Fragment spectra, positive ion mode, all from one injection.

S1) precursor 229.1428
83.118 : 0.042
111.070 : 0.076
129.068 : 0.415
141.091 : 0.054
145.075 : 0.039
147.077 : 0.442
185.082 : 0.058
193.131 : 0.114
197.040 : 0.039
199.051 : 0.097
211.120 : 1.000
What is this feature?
Tentative composition C12H21O4+. This scan alone may not settle the call. Much of the strong signal is not assigned to this ion. Eluted at 8.4 min.

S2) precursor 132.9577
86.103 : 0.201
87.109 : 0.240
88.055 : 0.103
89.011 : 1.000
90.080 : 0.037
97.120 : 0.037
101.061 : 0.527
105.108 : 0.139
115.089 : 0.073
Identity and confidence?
Reads as inorganic or metal-containing ion. This scan alone may not settle the call. Eluted at 8.4 min.

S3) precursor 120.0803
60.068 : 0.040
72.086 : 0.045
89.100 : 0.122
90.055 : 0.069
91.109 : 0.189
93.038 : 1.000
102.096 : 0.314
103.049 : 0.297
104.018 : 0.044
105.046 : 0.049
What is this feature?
Tentative composition C8H10N+. This scan alone may not settle the call. Much of the strong signal is not assigned to this ion. Eluted at 8.4 min.

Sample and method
Sample origin: Homo sapiens
Instrument: LTQ Orbitrap Velos (Thermo Scientific)
Material: maternal plasma
Title: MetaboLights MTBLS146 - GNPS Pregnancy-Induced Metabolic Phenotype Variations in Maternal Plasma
